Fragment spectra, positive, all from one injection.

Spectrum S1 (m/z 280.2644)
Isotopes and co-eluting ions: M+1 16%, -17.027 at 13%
{"msms": [[55.0544,304,"C4H7+"],[57.0700,390,"C4H9+"],[67.0544,445,"C5H7+"],[69.0701,755,"C5H9+"],[71.0859,175,"C5H11+"],[81.0701,988,"C6H9+ loss of C12H25NO"],[83.0858,753,"C6H11+ loss of C12H23NO"],[93.0703,188,"C7H9+ loss of C11H25NO"],[95.0858,999,"C7H11+ loss of C11H23NO"],[97.0651,139,"C6H9O+ loss of C12H25N"],[97.1014,659,"C7H13+ loss of C11H21NO"],[100.0759,187,"C5H10NO+ loss of C13H24"],[105.0703,154,"C8H9+ loss of C10H25NO"],[107.0860,191,"C8H11+ loss of C10H23NO"],[109.1014,748,"C8H13+ loss of C10H21NO"],[111.0808,149,"C7H11O+ loss of C11H23N"],[114.0920,217,"C6H12NO+ loss of C12H22"],[119.0857,260,"C9H11+ loss of C9H23NO"],[121.1017,361,"C9H13+ loss of C9H21NO"],[123.1171,457,"C9H15+ loss of C9H19NO"],[128.1077,186,"C7H14NO+ loss of C11H20"],[133.1016,356,"C10H13+ loss of C8H21NO"],[135.1170,286,"C10H15+ loss of C8H19NO"],[137.1328,176,"C10H17+ loss of C8H17NO"],[147.1171,304,"C11H15+ loss of C7H19NO"],[149.0236,268],[149.1326,274,"C11H17+ loss of C7H17NO"],[150.0276,191],[151.1486,182,"C11H19+ loss of C7H15NO"],[161.1337,289],[163.1488,141,"C12H19+ loss of C6H15NO"],[165.1642,149,"C12H21+ loss of C6H13NO"],[175.1490,185],[245.2269,640,"C18H29+ loss of H2O + NH3"],[263.2380,766,"C18H31O+ loss of NH3"],[280.2641,294,"C18H34NO+ precursor"]]}
Interpretation: Tentatively the lipid FA 18:2 amide (C18H33NO, [M+H]+). (p = 0.66). It comes off at 7.2 min. Collision energy 30.

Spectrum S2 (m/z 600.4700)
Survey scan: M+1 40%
{"msms": [[67.0545,435,"C5H7+"],[69.0701,165,"C5H9+"],[71.0858,52,"C5H11+"],[79.0544,94,"C6H7+"],[81.0701,592,"C6H9+"],[82.0736,42],[83.0857,144,"C6H11+"],[87.0440,60,"C4H7O2+"],[89.0599,999,"C4H9O2+"],[91.0545,72,"C7H7+"],[93.0701,166,"C7H9+"],[95.0858,518,"C7H11+"],[96.0890,57],[97.1016,82,"C7H13+"],[105.0702,64,"C8H9+"],[107.0859,127,"C8H11+"],[109.1015,245,"C8H13+"],[111.1174,40,"C8H15+"],[119.0856,69,"C9H11+"],[121.0651,366,"C8H9O+"],[121.1014,141,"C9H13+"],[123.1170,127,"C9H15+"],[133.0864,591,"C6H13O3+"],[133.1014,101,"C10H13+"],[135.1170,95,"C10H15+"],[137.1329,73,"C10H17+"],[138.0918,149],[147.1175,44,"C11H15+"],[149.1333,69,"C11H17+"],[161.1334,45,"C12H17+"],[163.1492,44,"C12H19+"],[175.1490,45,"C13H19+"],[177.1127,86,"C8H17O4+"],[263.2389,46]]}
Interpretation: Tentatively Polidocanol, CCCCCCCCCCCCOCCOCCOCCOCCOCCOCCOCCOCCOCCO or a related isomer (C30H62O10, [M+NH4]+). (p = 0.54). It comes off at 7.2 min. Collision energy 30.

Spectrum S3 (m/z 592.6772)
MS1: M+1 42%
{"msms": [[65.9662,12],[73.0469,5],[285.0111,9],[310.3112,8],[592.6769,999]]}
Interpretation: Likely siloxane background ion. (p = 0.95). It comes off at 7.2 min. Collision energy 30.

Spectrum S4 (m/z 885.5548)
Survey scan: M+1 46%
{"msms": [[473.2392,53],[503.2465,56,"C32H31N4O2+"],[515.2457,135],[520.2450,45,"C29H34N3O6+"],[531.2404,312,"C33H31N4O3+"],[532.2430,65],[547.2348,363,"C33H31N4O4+"],[548.2422,850,"C33H32N4O4+•"],[549.2612,856],[550.2738,283],[559.2358,173,"C34H31N4O4+"],[575.2677,126,"C35H35N4O4+"],[579.2603,67,"C34H35N4O5+"],[580.2656,119],[581.2681,52],[591.2620,641,"C35H35N4O5+"],[592.2653,157],[606.2485,83],[607.2552,405,"C35H35N4O6+"],[608.2644,887,"C35H36N4O6+•"],[609.2722,999,"C35H37N4O6+"],[610.2762,188],[827.5709,160],[828.5759,184],[858.5629,45],[859.5622,43]]}
Interpretation: Ion formula probably C55H73N4O6+. (p = 0.54). It comes off at 7.2 min. Collision energy 30.

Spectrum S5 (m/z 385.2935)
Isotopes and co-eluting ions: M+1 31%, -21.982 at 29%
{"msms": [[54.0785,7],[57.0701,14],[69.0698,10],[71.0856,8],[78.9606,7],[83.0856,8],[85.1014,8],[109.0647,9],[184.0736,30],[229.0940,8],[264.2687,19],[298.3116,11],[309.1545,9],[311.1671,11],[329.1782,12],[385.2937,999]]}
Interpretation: By mass alone: 109.0647 C7H9O+, 85.1014 C6H13+, 83.0856 C6H11+, 71.0856 C5H11+, 69.0698 C5H9+, 57.0701 C4H9+. No confident formula. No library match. It comes off at 7.2 min. Collision energy 30.

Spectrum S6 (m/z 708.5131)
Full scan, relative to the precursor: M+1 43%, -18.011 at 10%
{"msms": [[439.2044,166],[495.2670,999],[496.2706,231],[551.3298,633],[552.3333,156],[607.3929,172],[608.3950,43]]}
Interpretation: Formula candidates: C44H71NO4P+, score 0.41. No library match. It comes off at 7.2 min. Collision energy 30.

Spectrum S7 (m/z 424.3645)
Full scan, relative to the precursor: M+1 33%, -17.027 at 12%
{"msms": [[57.0700,219,"C4H9+"],[59.0494,100,"C3H7O+"],[69.0701,60,"C5H9+"],[71.0856,222,"C5H11+"],[81.0699,51,"C6H9+"],[83.0857,89,"C6H11+"],[85.1014,41,"C6H13+"],[89.0599,999],[95.0856,87,"C7H11+"],[97.1018,50,"C7H13+"],[109.1012,66,"C8H13+"],[133.0863,593],[151.0979,45,"C6H15O4+"],[177.1137,58],[195.1227,60,"C8H19O5+"],[239.1510,123],[281.1360,273],[309.1323,42],[365.1947,808],[369.1578,52]]}
Interpretation: Tentatively Laureth-5, CCCCCCCCCCCCOCCOCCOCCOCCOCCO or a related isomer (C22H46O6, [M+NH4]+). (p = 0.63). It comes off at 7.2 min. Collision energy 30.
Candidates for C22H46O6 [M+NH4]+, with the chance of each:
- Laureth-5, CCCCCCCCCCCCOCCOCCOCCOCCOCCO: 63%
- CCCCCC(C)CCCCCOCCOCCOCCOCCOCCO: 7%
- CCCCCCCCC(C)CCOCCOCCOCCOCCOCCO: 6%
- CCCCCCC(C)CCCCOCCOCCOCCOCCOCCO: 3%
- none of these: 21%

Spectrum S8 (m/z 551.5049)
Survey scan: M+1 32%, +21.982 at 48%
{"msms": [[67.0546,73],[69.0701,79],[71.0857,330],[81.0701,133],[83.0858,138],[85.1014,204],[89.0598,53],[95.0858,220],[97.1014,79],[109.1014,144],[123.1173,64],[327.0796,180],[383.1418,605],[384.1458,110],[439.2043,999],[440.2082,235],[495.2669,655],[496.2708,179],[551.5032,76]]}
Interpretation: Composition C35H67O4+; not identified further. Much of the strong signal is not assigned to this ion. It comes off at 7.2 min. Collision energy 30.

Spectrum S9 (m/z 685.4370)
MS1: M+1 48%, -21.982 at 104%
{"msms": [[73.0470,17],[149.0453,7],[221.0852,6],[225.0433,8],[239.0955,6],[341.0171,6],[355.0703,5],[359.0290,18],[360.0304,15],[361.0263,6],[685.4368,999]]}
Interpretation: Likely siloxane background ion. (p = 0.95). It comes off at 7.2 min. Collision energy 30.

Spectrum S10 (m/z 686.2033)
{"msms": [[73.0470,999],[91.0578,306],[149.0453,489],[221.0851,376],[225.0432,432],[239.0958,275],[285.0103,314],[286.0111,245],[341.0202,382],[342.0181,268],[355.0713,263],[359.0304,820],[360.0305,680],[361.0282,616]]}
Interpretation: Likely siloxane background ion. (p = 0.95) The spectrum may be mixed. It comes off at 7.2 min. Collision energy 30.

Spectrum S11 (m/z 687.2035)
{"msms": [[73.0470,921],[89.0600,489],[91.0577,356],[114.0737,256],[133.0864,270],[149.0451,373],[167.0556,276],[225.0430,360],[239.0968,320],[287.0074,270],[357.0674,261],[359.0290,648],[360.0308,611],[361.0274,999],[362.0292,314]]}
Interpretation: Likely siloxane background ion. (p = 0.95) The spectrum may be mixed. It comes off at 7.2 min. Collision energy 30.

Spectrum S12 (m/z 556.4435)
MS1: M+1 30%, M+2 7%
{"msms": [[87.0444,46,"C4H7O2+"],[89.0599,999,"C4H9O2+"],[133.0862,569,"C6H13O3+"],[177.1125,95,"C8H17O4+"],[312.2990,43]]}
Interpretation: Tentatively Octaethylene glycol monododecyl ether, CCCCCCCCCCCCOCCOCCOCCOCCOCCOCCOCCOCCO or a related isomer (C28H58O9, [M+NH4]+). (p = 0.70). It comes off at 7.2 min. Collision energy 30.
Candidates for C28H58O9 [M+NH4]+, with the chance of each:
- Octaethylene glycol monododecyl ether, CCCCCCCCCCCCOCCOCCOCCOCCOCCOCCOCCOCCO: 70%
- none of these: 30%

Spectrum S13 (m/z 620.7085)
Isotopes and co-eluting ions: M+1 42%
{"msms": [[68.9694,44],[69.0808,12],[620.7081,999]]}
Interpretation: Likely inorganic or metal-containing ion. A better scan would help confirm this. (p = 0.78). It comes off at 7.2 min. Collision energy 30.

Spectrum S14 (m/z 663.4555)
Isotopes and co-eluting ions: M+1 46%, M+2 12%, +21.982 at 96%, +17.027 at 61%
{"msms": [[383.1419,57,"C22H24O4P+"],[439.2043,360,"C26H32O4P+"],[440.2077,55],[495.2669,999,"C30H40O4P+ loss of C12H24"],[496.2704,181],[551.3298,204,"C34H48O4P+ loss of C8H16"],[552.3334,45]]}
Interpretation: [M+H]+ of C42H63O4P, probably Tris(2,4-di-tert-butylphenyl)phosphate, CC(C)(C)c1ccc(OP(=O)(Oc2ccc(C(C)(C)C)cc2C(C)(C)C)Oc2ccc(C(C)(C)C)cc2C(C)(C)C)c(C(C)(C)C)c1. (p = 0.83). It comes off at 7.2 min. Collision energy 30.
Candidates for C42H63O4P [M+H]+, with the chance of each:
- Tris(2,4-di-tert-butylphenyl)phosphate, CC(C)(C)c1ccc(OP(=O)(Oc2ccc(C(C)(C)C)cc2C(C)(C)C)Oc2ccc(C(C)(C)C)cc2C(C)(C)C)c(C(C)(C)C)c1: 83%
- none of these: 17%

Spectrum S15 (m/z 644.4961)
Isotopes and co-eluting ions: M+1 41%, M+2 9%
{"msms": [[71.0857,57,"C5H11+"],[87.0442,72,"C4H7O2+"],[89.0600,999,"C4H9O2+"],[133.0863,528,"C6H13O3+"],[177.1123,73,"C8H17O4+"]]}
Interpretation: C32H70NO11+; most likely C32H66O11 as [M+NH4]+. No structure assigned. (p = 0.87). It comes off at 7.2 min. Collision energy 30.
Candidates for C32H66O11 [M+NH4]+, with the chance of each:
- CCCCCCCCCCCCOCCOCCOCCOCCOCCOCCOCCOCCOCCOCCO: 37%
- CC(C)CC(C)CC(CC(C)C)OCCOCCOCCOCCOCCOCCOCCOCCOCCOCCO: 6%
- CCCCCCCCCCC(C)OCCOCCOCCOCCOCCOCCOCCOCCOCCOCCO (in silico): 4%
- none of these: 53%

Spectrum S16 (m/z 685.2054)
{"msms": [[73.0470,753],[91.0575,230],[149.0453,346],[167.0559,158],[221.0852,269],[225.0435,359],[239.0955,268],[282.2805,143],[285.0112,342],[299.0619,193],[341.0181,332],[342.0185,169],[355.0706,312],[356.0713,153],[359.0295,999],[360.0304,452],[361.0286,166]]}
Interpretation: Likely siloxane background ion. (p = 0.95) The spectrum may be mixed. It comes off at 7.2 min. Collision energy 30.

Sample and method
Instrument: Thermo Orbitrap Exploris 120
Treatment: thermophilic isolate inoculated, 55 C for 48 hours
Material: sterilized milk culture
Method: positive ion mode
Strain: isolate DR1
Group: thermophile
Sample metadata: chromatography: Reversed phase; ACQUITY UPLC HSS T3 (150 x 2.1mm,1.8um)
Dataset: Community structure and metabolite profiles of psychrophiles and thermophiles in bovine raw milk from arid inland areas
